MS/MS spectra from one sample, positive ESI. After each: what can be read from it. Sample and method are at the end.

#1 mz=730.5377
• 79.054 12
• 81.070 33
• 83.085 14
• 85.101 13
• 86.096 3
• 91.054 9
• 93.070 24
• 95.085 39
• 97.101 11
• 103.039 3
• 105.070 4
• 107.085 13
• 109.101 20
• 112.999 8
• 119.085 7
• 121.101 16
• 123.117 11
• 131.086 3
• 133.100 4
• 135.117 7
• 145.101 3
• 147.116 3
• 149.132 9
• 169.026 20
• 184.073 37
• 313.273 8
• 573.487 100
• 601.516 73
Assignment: C40H77NO8P+; most likely C40H76NO8P as [M+H]+. No structure assigned. Class: Glycerophospholipids. RT = 5.6 min.
Fragment ions: 601.516 C39H69O4+; 573.487 C37H65O4+; 313.273 C19H37O3+; 184.073 C5H15NO4P+; 169.026 C4H10O5P+; 149.132 C11H17+; 135.117 C10H15+; 123.117 C9H15+; 121.101 C9H13+; 119.085 C9H11+; 112.999 CH6O4P+; 109.101 C8H13+; 107.085 C8H11+; 97.101 C7H13+; 95.085 C7H11+; 93.070 C7H9+; 91.054 C7H7+; 85.101 C6H13+; 83.085 C6H11+; 81.070 C6H9+; 79.054 C6H7+
Ranked candidates for C40H73O8P [M+NH4]+: CCC=CCC=CCC=CCCCCCCCC(=O)OC(COC(=O)CCCCCCCCCCCCCCCCC)COP(=O)(O)OC 0.19; other 0.81

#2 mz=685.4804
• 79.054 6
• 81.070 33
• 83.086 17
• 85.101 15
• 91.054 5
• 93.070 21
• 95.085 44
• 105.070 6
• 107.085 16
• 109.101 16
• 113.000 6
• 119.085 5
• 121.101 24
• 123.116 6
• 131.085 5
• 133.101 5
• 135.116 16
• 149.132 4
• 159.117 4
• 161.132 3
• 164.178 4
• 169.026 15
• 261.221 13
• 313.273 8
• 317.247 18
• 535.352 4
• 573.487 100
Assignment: [M+H]+ of C38H69O8P; a weak lead is CCC=CCC=CCC=CCCCCCCCC(=O)OC(COC(=O)CCCCCCCCCCCCCCC)COP(=O)(O)OC or something close to it. Class: Glycerophospholipids. RT = 5.3 min.
Fragment ions: 573.487 C37H65O4+; 317.247 C21H33O2+; 313.273 C19H37O3+; 261.221 C18H29O+; 169.026 C4H10O5P+; 159.117 C12H15+; 149.132 C11H17+; 135.116 C10H15+; 133.101 C10H13+; 131.085 C10H11+; 123.116 C9H15+; 121.101 C9H13+; 119.085 C9H11+; 113.000 CH6O4P+; 109.101 C8H13+; 107.085 C8H11+; 105.070 C8H9+; 95.085 C7H11+; 93.070 C7H9+; 91.054 C7H7+; 85.101 C6H13+; 83.086 C6H11+; 81.070 C6H9+; 79.054 C6H7+
Ranked candidates for C38H69O8P [M+H]+: CCC=CCC=CCC=CCCCCCCCC(=O)OC(COC(=O)CCCCCCCCCCCCCCC)COP(=O)(O)OC 0.56; CCC=CCC=CCC=CCCCCCCCC(=O)OCC(COP(=O)(O)OC)OC(=O)CCCCCCCCCCCCCCC (in silico) 0.05; other 0.39

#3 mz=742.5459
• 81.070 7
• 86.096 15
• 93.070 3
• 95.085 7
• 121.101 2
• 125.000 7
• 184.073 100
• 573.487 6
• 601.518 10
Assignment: Small ions: 95.085 C7H11+, 86.096 C5H12N+, 81.070 C6H9+. No confident formula. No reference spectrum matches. RT = 5.3 min

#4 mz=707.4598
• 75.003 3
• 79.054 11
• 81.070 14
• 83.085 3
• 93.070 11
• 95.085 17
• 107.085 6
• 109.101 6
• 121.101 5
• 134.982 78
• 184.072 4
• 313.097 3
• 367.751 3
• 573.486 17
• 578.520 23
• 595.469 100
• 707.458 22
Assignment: C38H69NaO8P+; most likely C38H69O8P as [M+Na]+. No structure assigned. Class: Glycerophospholipids. RT = 5.3 min.
Fragment ions: 707.458 C38H69NaO8P+ precursor; 134.982 CH5NaO4P+; 121.101 C9H13+; 109.101 C8H13+; 107.085 C8H11+; 95.085 C7H11+; 93.070 C7H9+; 81.070 C6H9+; 79.054 C6H7+
Ranked candidates for C38H69O8P [M+Na]+: CCC=CCC=CCC=CCCCCCCCC(=O)OC(COC(=O)CCCCCCCCCCCCCCC)COP(=O)(O)OC 0.30; CCC=CCC=CCC=CCCCCCCCC(=O)OCC(COP(=O)(O)OC)OC(=O)CCCCCCCCCCCCCCC (in silico) 0.04; CCCCC=CCC=CCCCCCCCC(=O)OC(COC(=O)CCCCCCCC=CCCCCCCC)COP(=O)(O)OC 0.03; other 0.63

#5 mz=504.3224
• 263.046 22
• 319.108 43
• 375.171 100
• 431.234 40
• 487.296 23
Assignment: [M+NH4]+ of C29H43O4P; best candidate, uncertain: CC(C)(C)c1cc2c(c(C(C)(C)C)c1)OP(=O)(O)Oc1c(cc(C(C)(C)C)cc1C(C)(C)C)C2. RT = 5.6 min.
Fragment ions: 487.296 C29H44O4P+ (NH3 lost); 431.234 C25H36O4P+ (C4H11N lost); 375.171 C21H28O4P+; 319.108 C17H20O4P+; 263.046 C13H12O4P+
Ranked candidates for C29H43O4P [M+NH4]+: CC(C)(C)c1cc2c(c(C(C)(C)C)c1)OP(=O)(O)Oc1c(cc(C(C)(C)C)cc1C(C)(C)C)C2 0.63; other 0.37

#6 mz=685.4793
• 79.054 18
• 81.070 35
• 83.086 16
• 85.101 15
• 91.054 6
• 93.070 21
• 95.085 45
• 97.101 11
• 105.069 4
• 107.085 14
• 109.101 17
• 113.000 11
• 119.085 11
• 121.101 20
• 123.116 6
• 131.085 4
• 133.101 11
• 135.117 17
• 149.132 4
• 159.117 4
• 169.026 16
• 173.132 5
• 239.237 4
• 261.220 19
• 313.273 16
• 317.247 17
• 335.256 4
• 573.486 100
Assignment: [M+H]+ of C38H69O8P; a weak lead is CCC=CCC=CCC=CCCCCCCCC(=O)OC(COC(=O)CCCCCCCCCCCCCCC)COP(=O)(O)OC or something close to it. Class: Glycerophospholipids. RT = 5.5 min.
Fragment ions: 573.486 C37H65O4+; 317.247 C21H33O2+; 313.273 C19H37O3+; 261.220 C18H29O+; 239.237 C16H31O+; 173.132 C13H17+; 169.026 C4H10O5P+; 135.117 C10H15+; 133.101 C10H13+; 131.085 C10H11+; 123.116 C9H15+; 121.101 C9H13+; 119.085 C9H11+; 113.000 CH6O4P+; 109.101 C8H13+; 107.085 C8H11+; 105.069 C8H9+; 97.101 C7H13+; 95.085 C7H11+; 93.070 C7H9+; 91.054 C7H7+; 85.101 C6H13+; 83.086 C6H11+; 81.070 C6H9+; 79.054 C6H7+
Ranked candidates for C38H69O8P [M+H]+: CCC=CCC=CCC=CCCCCCCCC(=O)OC(COC(=O)CCCCCCCCCCCCCCC)COP(=O)(O)OC 0.56; CCC=CCC=CCC=CCCCCCCCC(=O)OCC(COP(=O)(O)OC)OC(=O)CCCCCCCCCCCCCCC (in silico) 0.05; other 0.39

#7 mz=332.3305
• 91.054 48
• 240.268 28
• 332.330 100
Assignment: [M]+ of C23H42N; a weak lead is Benzyl-dimethyl-tetradecylammonium, CCCCCCCCCCCCCC[N+](C)(C)Cc1ccccc1 or something close to it. Class: Benzene and substituted derivatives. RT = 5.5 min.
Fragment ions: 332.330 C23H42N+ precursor; 240.268 C16H34N+ (C7H8 lost); 91.054 C7H7+
Ranked candidates: Benzyl-dimethyl-tetradecylammonium, CCCCCCCCCCCCCC[N+](C)(C)Cc1ccccc1 as [M]+ 0.63; N-benzylhexadecan-1-amine, CCCCCCCCCCCCCCCCNCc1ccccc1 as [M+H]+ 0.04; Piptamine(antibiotic), CCCCCCCCCCCCCCCN(C)Cc1ccccc1 as [M+H]+ 0.03; other 0.30

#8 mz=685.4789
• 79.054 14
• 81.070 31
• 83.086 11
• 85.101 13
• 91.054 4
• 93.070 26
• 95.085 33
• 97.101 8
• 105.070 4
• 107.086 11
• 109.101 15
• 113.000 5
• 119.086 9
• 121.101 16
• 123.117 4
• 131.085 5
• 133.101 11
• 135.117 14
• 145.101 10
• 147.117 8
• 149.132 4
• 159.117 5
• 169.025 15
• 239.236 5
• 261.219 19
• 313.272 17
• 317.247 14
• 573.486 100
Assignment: [M+H]+ of C38H69O8P; a weak lead is CCC=CCC=CCC=CCCCCCCCC(=O)OC(COC(=O)CCCCCCCCCCCCCCC)COP(=O)(O)OC or something close to it. Class: Glycerophospholipids. RT = 5.6 min.
Fragment ions: 573.486 C37H65O4+; 317.247 C21H33O2+; 313.272 C19H37O3+; 239.236 C16H31O+; 169.025 C4H10O5P+; 159.117 C12H15+; 149.132 C11H17+; 147.117 C11H15+; 145.101 C11H13+; 135.117 C10H15+; 133.101 C10H13+; 131.085 C10H11+; 123.117 C9H15+; 121.101 C9H13+; 119.086 C9H11+; 113.000 CH6O4P+; 109.101 C8H13+; 107.086 C8H11+; 105.070 C8H9+; 97.101 C7H13+; 95.085 C7H11+; 93.070 C7H9+; 91.054 C7H7+; 85.101 C6H13+; 83.086 C6H11+; 81.070 C6H9+; 79.054 C6H7+
Ranked candidates for C38H69O8P [M+H]+: CCC=CCC=CCC=CCCCCCCCC(=O)OC(COC(=O)CCCCCCCCCCCCCCC)COP(=O)(O)OC 0.56; CCC=CCC=CCC=CCCCCCCCC(=O)OCC(COP(=O)(O)OC)OC(=O)CCCCCCCCCCCCCCC (in silico) 0.05; other 0.39

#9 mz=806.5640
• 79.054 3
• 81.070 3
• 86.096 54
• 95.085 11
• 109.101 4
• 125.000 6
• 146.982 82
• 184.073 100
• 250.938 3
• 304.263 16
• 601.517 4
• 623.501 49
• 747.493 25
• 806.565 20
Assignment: Ion formula probably C44H82NNaO8P+. Class: Glycerophospholipids. A better scan would help confirm this. RT = 5.3 min.
Fragment ions: 806.565 C44H82NNaO8P+ precursor; 747.493 C41H73NaO8P+ (C3H9N lost); 304.263 C20H34NO+; 146.982 C2H5NaO4P+; 95.085 C7H11+; 86.096 C5H12N+

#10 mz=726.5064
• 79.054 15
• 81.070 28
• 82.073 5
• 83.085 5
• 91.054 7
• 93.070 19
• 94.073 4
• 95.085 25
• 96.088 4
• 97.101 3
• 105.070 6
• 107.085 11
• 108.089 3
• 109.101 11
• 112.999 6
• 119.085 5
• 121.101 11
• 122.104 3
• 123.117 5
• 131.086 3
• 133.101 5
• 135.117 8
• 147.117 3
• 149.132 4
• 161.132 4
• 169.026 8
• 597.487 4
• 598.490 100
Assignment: Ion formula probably C40H73NO8P+. A better scan would help confirm this. RT = 5.4 min.
Fragment ions: 169.026 C4H10O5P+; 149.132 C11H17+; 135.117 C10H15+; 133.101 C10H13+; 123.117 C9H15+; 121.101 C9H13+; 119.085 C9H11+; 112.999 CH6O4P+; 109.101 C8H13+; 107.085 C8H11+; 105.070 C8H9+; 95.085 C7H11+; 93.070 C7H9+; 91.054 C7H7+; 83.085 C6H11+; 81.070 C6H9+; 79.054 C6H7+

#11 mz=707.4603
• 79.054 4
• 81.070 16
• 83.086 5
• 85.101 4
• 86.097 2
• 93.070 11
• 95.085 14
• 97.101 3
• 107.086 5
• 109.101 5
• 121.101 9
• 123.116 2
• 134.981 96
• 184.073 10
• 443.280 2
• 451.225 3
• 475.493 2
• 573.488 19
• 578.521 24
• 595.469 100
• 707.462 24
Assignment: C38H69NaO8P+; most likely C38H69O8P as [M+Na]+. No structure assigned. Class: Glycerophospholipids. RT = 5.4 min.
Fragment ions: 707.462 C38H69NaO8P+ precursor; 573.488 C37H65O4+; 134.981 CH5NaO4P+; 121.101 C9H13+; 109.101 C8H13+; 107.086 C8H11+; 95.085 C7H11+; 93.070 C7H9+; 85.101 C6H13+; 83.086 C6H11+; 81.070 C6H9+; 79.054 C6H7+
Ranked candidates for C38H69O8P [M+Na]+: CCC=CCC=CCC=CCCCCCCCC(=O)OC(COC(=O)CCCCCCCCCCCCCCC)COP(=O)(O)OC 0.30; CCC=CCC=CCC=CCCCCCCCC(=O)OCC(COP(=O)(O)OC)OC(=O)CCCCCCCCCCCCCCC (in silico) 0.04; CCCCC=CCC=CCCCCCCCC(=O)OC(COC(=O)CCCCCCCC=CCCCCCCC)COP(=O)(O)OC 0.03; other 0.63

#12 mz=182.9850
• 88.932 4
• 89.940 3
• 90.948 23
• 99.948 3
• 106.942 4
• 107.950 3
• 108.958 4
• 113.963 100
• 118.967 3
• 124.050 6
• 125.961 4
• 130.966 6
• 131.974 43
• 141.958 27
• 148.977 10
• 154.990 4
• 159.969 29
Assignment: Probably not a sample metabolite as such: iron adduct ion, FeC5H7N2O2+. RT = 5.4 min

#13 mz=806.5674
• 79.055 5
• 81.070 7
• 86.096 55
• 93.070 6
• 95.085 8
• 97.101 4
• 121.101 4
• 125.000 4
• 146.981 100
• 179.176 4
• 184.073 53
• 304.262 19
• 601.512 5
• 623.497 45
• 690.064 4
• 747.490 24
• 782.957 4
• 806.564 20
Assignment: C44H82NNaO8P+; most likely C44H82NO8P as [M+Na]+. No structure assigned. Class: Glycerophospholipids. RT = 5.3 min.
Fragment ions: 806.564 C44H82NNaO8P+ precursor; 747.490 C41H73NaO8P+ (C3H9N lost); 146.981 C2H5NaO4P+; 121.101 C9H13+; 97.101 C7H13+; 95.085 C7H11+; 93.070 C7H9+; 86.096 C5H12N+; 81.070 C6H9+; 79.055 C6H7+

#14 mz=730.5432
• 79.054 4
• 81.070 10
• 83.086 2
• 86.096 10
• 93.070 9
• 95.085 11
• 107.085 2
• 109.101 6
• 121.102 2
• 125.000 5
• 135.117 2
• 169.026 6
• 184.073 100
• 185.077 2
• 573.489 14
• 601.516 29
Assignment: Small ions: 109.101 C8H13+, 95.085 C7H11+, 93.070 C7H9+, 86.096 C5H12N+, 81.070 C6H9+. No confident formula. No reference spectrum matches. RT = 5.3 min

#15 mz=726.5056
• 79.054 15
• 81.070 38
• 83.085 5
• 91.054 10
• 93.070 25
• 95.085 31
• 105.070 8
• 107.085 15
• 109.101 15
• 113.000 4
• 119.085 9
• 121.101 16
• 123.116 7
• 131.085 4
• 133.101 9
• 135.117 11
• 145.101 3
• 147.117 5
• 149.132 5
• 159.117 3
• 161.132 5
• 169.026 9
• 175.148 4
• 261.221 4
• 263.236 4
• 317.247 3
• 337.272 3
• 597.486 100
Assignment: [M+NH4]+ of C40H69O8P; a weak lead is CCC=CCC=CCC=CCCCCCCCC(=O)OC(COC(=O)CCCCCCCC=CCC=CCCCCC)COP(=O)(O)OC or something close to it. Class: Glycerophospholipids. RT = 5.6 min.
Fragment ions: 263.236 C18H31O+; 169.026 C4H10O5P+; 161.132 C12H17+; 149.132 C11H17+; 147.117 C11H15+; 135.117 C10H15+; 133.101 C10H13+; 131.085 C10H11+; 123.116 C9H15+; 121.101 C9H13+; 119.085 C9H11+; 113.000 CH6O4P+; 109.101 C8H13+; 107.085 C8H11+; 105.070 C8H9+; 95.085 C7H11+; 93.070 C7H9+; 91.054 C7H7+; 83.085 C6H11+; 81.070 C6H9+; 79.054 C6H7+
Ranked candidates for C40H69O8P [M+NH4]+: CCC=CCC=CCC=CCCCCCCCC(=O)OC(COC(=O)CCCCCCCC=CCC=CCCCCC)COP(=O)(O)OC 0.66; CCC=CCC=CCC=CCCCCCCCCCC(=O)OC(COC(=O)CCCCCCCC=CCC=CCCC)COP(=O)(O)OC 0.04; other 0.30

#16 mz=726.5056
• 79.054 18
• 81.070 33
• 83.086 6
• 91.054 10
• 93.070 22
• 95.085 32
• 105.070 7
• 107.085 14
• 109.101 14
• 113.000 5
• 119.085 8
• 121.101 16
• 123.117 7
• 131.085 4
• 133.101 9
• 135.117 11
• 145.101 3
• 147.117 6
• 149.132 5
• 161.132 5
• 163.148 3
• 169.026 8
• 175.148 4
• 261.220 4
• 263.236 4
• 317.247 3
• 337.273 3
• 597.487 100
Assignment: [M+NH4]+ of C40H69O8P; a weak lead is CCC=CCC=CCC=CCCCCCCCC(=O)OC(COC(=O)CCCCCCCC=CCC=CCCCCC)COP(=O)(O)OC or something close to it. Class: Glycerophospholipids. RT = 5.5 min.
Fragment ions: 261.220 C18H29O+; 169.026 C4H10O5P+; 161.132 C12H17+; 149.132 C11H17+; 147.117 C11H15+; 135.117 C10H15+; 133.101 C10H13+; 131.085 C10H11+; 123.117 C9H15+; 121.101 C9H13+; 119.085 C9H11+; 113.000 CH6O4P+; 109.101 C8H13+; 107.085 C8H11+; 105.070 C8H9+; 95.085 C7H11+; 93.070 C7H9+; 91.054 C7H7+; 83.086 C6H11+; 81.070 C6H9+; 79.054 C6H7+
Ranked candidates for C40H69O8P [M+NH4]+: CCC=CCC=CCC=CCCCCCCCC(=O)OC(COC(=O)CCCCCCCC=CCC=CCCCCC)COP(=O)(O)OC 0.66; CCC=CCC=CCC=CCCCCCCCCCC(=O)OC(COC(=O)CCCCCCCC=CCC=CCCC)COP(=O)(O)OC 0.04; other 0.30

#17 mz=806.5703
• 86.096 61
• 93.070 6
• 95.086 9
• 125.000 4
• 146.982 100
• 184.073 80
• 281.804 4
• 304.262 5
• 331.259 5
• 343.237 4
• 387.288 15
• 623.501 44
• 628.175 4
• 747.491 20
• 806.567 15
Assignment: Ion formula probably C44H82NNaO8P+. Class: Glycerophospholipids. RT = 5.4 min.
Fragment ions: 806.567 C44H82NNaO8P+ precursor; 747.491 C41H73NaO8P+ (C3H9N lost); 331.259 C20H36NaO2+; 146.982 C2H5NaO4P+; 95.086 C7H11+; 93.070 C7H9+; 86.096 C5H12N+

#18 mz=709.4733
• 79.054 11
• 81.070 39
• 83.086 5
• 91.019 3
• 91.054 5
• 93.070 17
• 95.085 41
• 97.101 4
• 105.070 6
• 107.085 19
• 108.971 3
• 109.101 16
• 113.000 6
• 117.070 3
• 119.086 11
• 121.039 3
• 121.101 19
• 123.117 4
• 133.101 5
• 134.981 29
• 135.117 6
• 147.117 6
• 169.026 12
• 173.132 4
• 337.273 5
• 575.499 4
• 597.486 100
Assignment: C38H71NaO8P+; most likely C38H71O8P as [M+Na]+. No structure assigned. Class: Glycerophospholipids. RT = 5.5 min.
Fragment ions: 575.499 C35H68NaO4+; 337.273 C21H37O3+; 173.132 C13H17+; 147.117 C11H15+; 135.117 C10H15+; 134.981 CH5NaO4P+; 133.101 C10H13+; 121.101 C9H13+; 119.086 C9H11+; 109.101 C8H13+; 107.085 C8H11+; 105.070 C8H9+; 95.085 C7H11+; 93.070 C7H9+; 91.054 C7H7+; 83.086 C6H11+; 81.070 C6H9+; 79.054 C6H7+
Ranked candidates for C38H71O8P [M+Na]+: CCCCCC=CCC=CCCCCCCCC(=O)OC(COC(=O)CCCCCCCCCCCCCCC)COP(=O)(O)OC 0.30; CCCCCC=CCC=CCCCCCCCC(=O)OCC(COP(=O)(O)OC)OC(=O)CCCCCCCCCCCCCCC (in silico) 0.05; CCCCCCC=CCC=CCCCCCCCC(=O)OC(COC(=O)CCCCCCCCCCCCCC)COP(=O)(O)OC 0.04; CCCCCC=CCC=CCCCCCCCCCC(=O)OC(COC(=O)CCCCCCCCCCCCC)COP(=O)(O)OC 0.03; other 0.58

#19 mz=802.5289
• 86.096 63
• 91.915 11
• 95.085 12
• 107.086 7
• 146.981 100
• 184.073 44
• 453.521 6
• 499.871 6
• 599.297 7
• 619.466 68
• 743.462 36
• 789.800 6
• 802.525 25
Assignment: Small ions: 107.086 C8H11+, 95.085 C7H11+, 86.096 C5H12N+. No confident formula. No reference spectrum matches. RT = 5.6 min

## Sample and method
Organism or sample type: Cucumis melo and Bacillus subtilis
Acquired on: Q Exactive
Preparation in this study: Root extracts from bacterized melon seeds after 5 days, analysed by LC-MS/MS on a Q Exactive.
Study design: Melon (Cucumis melo) seeds were inoculated with Bacillus and Pseudomonas strains and the roots sampled after 5 days to study promotion of seed germination. Wild-type, biosynthetic and biofilm mutant strains and a triple mutant were compared with uninoculated controls along root positions.
Sample: setting: root position: mitad; strain: FZB42; genotype: bmyA knockout; material: seed root; time: 5 days
Data set: Bacterized roots 3
